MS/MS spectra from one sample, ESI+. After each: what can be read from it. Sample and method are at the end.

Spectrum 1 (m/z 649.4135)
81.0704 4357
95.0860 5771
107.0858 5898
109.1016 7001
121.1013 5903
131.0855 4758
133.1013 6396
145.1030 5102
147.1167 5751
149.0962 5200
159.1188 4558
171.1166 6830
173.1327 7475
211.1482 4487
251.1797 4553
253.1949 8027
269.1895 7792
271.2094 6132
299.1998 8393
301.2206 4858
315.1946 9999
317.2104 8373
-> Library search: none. No formula scored well. Small ions: 173.1327 C13H17+, 171.1166 C13H15+, 147.1167 C11H15+, 131.0855 C10H11+, 109.1016 C8H13+, 107.0858 C8H11+, 95.0860 C7H11+, 81.0704 C6H9+. Observed at 315 s.

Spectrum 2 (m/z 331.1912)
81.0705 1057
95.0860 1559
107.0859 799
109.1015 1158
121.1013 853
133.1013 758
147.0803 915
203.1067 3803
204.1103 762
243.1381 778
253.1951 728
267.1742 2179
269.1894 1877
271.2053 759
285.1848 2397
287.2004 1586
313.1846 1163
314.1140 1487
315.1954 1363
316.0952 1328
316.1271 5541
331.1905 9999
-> Fragment formulas: 285.1848 C19H25O2+, 203.1067 C13H15O2+. Ion formula C20H27O4+; adduct and structure open. Observed at 318 s.

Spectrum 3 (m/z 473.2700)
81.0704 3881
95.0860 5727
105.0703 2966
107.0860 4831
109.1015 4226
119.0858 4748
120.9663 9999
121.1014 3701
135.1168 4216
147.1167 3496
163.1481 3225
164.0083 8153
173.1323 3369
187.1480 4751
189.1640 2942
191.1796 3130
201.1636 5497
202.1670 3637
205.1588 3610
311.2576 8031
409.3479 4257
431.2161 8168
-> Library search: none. No formula scored well. Small ions: 173.1323 C13H17+, 147.1167 C11H15+, 135.1168 C10H15+, 119.0858 C9H11+, 109.1015 C8H13+, 107.0860 C8H11+, 95.0860 C7H11+, 81.0704 C6H9+. Observed at 291 s.

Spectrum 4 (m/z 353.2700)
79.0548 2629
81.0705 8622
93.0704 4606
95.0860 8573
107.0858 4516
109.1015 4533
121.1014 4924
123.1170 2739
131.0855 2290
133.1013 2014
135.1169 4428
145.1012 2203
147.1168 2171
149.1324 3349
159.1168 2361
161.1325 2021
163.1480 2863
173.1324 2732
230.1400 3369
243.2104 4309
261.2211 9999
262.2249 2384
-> Assigned ions: 261.2211 C18H29O+, 109.1015 C8H13+, 107.0858 C8H11+, 95.0860 C7H11+, 93.0704 C7H9+, 81.0705 C6H9+. Tentatively the lipid MG 18:3 (C21H36O4, [M+H]+). Observed at 299 s.

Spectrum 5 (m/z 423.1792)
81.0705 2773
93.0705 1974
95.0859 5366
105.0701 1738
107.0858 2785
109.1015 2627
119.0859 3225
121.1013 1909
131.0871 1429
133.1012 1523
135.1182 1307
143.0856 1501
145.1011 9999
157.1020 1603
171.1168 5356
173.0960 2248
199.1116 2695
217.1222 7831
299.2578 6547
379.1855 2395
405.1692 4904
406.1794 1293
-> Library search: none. No formula scored well. Mass differences fit H2O to 405.1692. Small ions: 171.1168 C13H15+, 145.1011 C11H13+, 119.0859 C9H11+, 109.1015 C8H13+, 107.0858 C8H11+, 95.0859 C7H11+, 93.0705 C7H9+, 81.0705 C6H9+. Observed at 293 s.

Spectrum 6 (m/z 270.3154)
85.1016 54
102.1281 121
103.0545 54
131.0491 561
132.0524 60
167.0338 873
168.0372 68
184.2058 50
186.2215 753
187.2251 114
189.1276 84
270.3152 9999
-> Best ion formula, uncertain: C18H40N+. Observed at 288 s.

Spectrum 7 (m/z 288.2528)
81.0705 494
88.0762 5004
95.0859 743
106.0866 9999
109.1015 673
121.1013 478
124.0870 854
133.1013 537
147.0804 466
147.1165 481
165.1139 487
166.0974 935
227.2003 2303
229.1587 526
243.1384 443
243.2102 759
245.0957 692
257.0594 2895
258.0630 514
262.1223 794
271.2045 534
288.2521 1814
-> Fragments: 227.2003 C14H27O2+, 106.0866 C4H12NO2+, 95.0859 C7H11+, 88.0762 C4H10NO+. Tentatively Lauryl diethanolamide, CCCCCCCCCCCC(=O)N(CCO)CCO or a related isomer (C16H33NO3, [M+H]+). Observed at 290 s.
Structure candidates for C16H33NO3 [M+H]+, most likely first: 62% Lauryl diethanolamide, CCCCCCCCCCCC(=O)N(CCO)CCO | 38% something else

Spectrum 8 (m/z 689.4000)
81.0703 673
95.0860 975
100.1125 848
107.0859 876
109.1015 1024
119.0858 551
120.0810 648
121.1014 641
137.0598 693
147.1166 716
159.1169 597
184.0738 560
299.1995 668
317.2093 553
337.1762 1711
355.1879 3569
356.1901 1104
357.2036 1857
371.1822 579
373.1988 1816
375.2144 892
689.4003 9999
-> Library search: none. No formula scored well. Small ions: 159.1169 C12H15+, 147.1166 C11H15+, 120.0810 C8H10N+, 109.1015 C8H13+, 107.0859 C8H11+, 100.1125 C6H14N+, 95.0860 C7H11+, 81.0703 C6H9+. Possible markers: 120.0810 (phenylalanine immonium). Observed at 308 s.

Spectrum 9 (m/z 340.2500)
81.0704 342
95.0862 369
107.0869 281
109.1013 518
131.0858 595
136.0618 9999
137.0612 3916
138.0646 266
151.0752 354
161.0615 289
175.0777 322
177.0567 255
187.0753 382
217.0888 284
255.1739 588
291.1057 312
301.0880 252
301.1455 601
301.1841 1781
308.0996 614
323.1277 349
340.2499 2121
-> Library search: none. No formula scored well. Small ions: 131.0858 C10H11+, 109.1013 C8H13+. Observed at 284 s.

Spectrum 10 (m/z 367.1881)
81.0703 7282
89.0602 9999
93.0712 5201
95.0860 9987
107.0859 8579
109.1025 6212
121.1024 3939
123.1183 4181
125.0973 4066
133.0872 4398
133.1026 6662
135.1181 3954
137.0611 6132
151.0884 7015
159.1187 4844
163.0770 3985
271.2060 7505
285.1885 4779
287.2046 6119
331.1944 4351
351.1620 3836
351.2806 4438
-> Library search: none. No formula scored well. Small ions: 135.1181 C10H15+, 125.0973 C8H13O+, 109.1025 C8H13+, 107.0859 C8H11+, 95.0860 C7H11+, 89.0602 C4H9O2+, 81.0703 C6H9+. Possible markers: 89.0602 (polyethylene glycol unit). Observed at 283 s.

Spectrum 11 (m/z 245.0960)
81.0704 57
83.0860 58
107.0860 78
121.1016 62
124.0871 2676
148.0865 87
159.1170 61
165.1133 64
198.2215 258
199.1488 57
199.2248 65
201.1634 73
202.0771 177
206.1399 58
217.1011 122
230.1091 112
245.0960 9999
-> Best ion formula, uncertain: C18H13O+. May be an in-source fragment. Observed at 307 s.

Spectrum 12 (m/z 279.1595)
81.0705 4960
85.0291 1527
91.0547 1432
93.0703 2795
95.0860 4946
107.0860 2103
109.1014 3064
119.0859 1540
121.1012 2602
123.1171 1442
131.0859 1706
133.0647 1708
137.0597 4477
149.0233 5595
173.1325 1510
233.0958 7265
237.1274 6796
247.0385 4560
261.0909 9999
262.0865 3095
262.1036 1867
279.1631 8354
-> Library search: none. No formula scored well. Small ions: 131.0859 C10H11+, 119.0859 C9H11+, 109.1014 C8H13+, 107.0860 C8H11+, 95.0860 C7H11+, 93.0703 C7H9+, 85.0291 C4H5O2+, 81.0705 C6H9+. Observed at 284 s.

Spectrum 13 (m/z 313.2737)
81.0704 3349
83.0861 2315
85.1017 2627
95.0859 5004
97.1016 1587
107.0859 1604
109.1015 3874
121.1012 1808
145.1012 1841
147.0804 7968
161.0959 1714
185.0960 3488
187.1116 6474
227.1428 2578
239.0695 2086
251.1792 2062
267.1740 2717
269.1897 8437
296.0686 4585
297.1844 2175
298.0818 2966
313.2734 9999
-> Peaks explained: 145.1012 C11H13+, 109.1015 C8H13+, 95.0859 C7H11+, 85.1017 C6H13+, 83.0861 C6H11+, 81.0704 C6H9+. Best ion formula, uncertain: C19H37O3+. Observed at 315 s.

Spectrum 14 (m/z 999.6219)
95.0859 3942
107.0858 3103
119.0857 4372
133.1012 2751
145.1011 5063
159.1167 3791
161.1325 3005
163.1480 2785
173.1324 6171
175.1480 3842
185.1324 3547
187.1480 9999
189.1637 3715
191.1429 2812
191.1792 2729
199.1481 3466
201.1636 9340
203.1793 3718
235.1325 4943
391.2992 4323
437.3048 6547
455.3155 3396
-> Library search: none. No formula scored well. Small ions: 173.1324 C13H17+, 163.1480 C12H19+, 161.1325 C12H17+, 159.1167 C12H15+, 145.1011 C11H13+, 119.0857 C9H11+, 107.0858 C8H11+, 95.0859 C7H11+. Observed at 305 s.

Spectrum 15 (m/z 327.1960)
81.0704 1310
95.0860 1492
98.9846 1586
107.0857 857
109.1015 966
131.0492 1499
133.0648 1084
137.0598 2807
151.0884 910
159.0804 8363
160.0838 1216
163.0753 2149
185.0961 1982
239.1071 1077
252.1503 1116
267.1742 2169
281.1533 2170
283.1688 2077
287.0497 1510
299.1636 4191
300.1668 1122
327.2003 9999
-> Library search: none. Tentative formulas, best first: C21H27O3+ (79% of fragment height). If C21H27O3+: peaks explained: 299.1636 C19H23O3+, 281.1533 C19H21O2+, 159.0804 C11H11O+, 137.0598 C8H9O2+. Mass differences fit C2H4 to 299.1636, C2H6O to 281.1533, C2H4O2 to 267.1742. Observed at 284 s.

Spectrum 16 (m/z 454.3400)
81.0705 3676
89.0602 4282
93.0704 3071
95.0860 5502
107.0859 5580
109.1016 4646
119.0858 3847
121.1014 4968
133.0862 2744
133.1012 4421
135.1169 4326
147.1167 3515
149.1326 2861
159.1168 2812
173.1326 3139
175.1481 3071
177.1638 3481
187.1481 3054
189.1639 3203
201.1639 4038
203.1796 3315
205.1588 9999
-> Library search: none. No formula scored well. Small ions: 147.1167 C11H15+, 135.1169 C10H15+, 119.0858 C9H11+, 109.1016 C8H13+, 107.0859 C8H11+, 95.0860 C7H11+, 89.0602 C4H9O2+, 81.0705 C6H9+. Possible markers: 89.0602 (polyethylene glycol unit). Observed at 319 s.

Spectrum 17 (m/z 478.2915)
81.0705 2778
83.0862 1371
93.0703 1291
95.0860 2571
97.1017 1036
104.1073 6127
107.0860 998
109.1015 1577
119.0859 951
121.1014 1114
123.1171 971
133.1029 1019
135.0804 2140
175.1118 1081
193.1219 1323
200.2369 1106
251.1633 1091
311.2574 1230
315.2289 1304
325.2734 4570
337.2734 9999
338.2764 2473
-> Fragments: 337.2734 C21H37O3+, 325.2734 C20H37O3+, 104.1073 C5H14NO+. Best ion formula, uncertain: C23H45NO7P+. Class: Glycerophospholipids. Observed at 302 s.

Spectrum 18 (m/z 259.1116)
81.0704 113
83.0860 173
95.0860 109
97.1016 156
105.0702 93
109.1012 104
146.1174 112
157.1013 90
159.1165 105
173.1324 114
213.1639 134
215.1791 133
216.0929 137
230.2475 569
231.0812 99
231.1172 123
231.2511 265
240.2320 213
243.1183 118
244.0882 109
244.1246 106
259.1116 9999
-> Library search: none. No formula scored well. Mass differences fit CO to 231.1172, C2H4 to 231.0812. Small ions: 109.1012 C8H13+, 105.0702 C8H9+, 97.1016 C7H13+, 95.0860 C7H11+, 83.0860 C6H11+, 81.0704 C6H9+. Observed at 314 s.

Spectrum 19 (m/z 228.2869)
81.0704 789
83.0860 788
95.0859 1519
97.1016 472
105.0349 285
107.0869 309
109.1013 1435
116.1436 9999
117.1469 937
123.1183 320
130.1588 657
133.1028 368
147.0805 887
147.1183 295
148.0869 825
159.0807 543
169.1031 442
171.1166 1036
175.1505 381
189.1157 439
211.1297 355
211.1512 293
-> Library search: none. No formula scored well. Observed at 299 s.

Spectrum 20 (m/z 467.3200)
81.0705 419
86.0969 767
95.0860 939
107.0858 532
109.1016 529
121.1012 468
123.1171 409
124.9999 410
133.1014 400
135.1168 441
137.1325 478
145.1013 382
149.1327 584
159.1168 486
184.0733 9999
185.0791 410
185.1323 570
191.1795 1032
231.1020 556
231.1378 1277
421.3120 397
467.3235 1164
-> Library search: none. No formula scored well. Small ions: 149.1327 C11H17+, 109.1016 C8H13+, 107.0858 C8H11+, 95.0860 C7H11+, 86.0969 C5H12N+. Observed at 287 s.

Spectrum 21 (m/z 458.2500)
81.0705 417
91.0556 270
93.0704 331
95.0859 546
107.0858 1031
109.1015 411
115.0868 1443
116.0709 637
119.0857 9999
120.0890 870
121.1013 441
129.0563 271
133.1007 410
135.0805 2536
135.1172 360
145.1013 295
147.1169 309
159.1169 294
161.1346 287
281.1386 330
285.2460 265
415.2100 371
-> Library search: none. Tentative formulas, best first: C21H36N3O8+ (97% of fragment height). Small ions: 119.0857 C9H11+, 116.0709 C5H10NO2+, 115.0868 C5H11N2O+, 107.0858 C8H11+, 95.0859 C7H11+. Observed at 291 s.

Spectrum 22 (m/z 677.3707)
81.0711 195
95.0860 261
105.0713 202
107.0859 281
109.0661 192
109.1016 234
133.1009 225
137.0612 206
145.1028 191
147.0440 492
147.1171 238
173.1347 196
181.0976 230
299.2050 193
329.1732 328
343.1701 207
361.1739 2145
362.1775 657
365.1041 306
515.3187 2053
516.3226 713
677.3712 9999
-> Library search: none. No formula scored well. Mass differences fit C6H10O5 to 515.3187. Small ions: 147.1171 C11H15+, 109.1016 C8H13+, 107.0859 C8H11+, 95.0860 C7H11+, 81.0711 C6H9+. Observed at 302 s.

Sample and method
Species named by the depositors: Homo sapiens
MS platform: Q Exactive
Preparation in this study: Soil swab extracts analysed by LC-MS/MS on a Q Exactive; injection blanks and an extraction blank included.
Setting: pine forest
Treatment: corpse decomposition
Health: pre rupture
Time: 0 days since placement
Material: soil beneath corpse left hip
Dataset: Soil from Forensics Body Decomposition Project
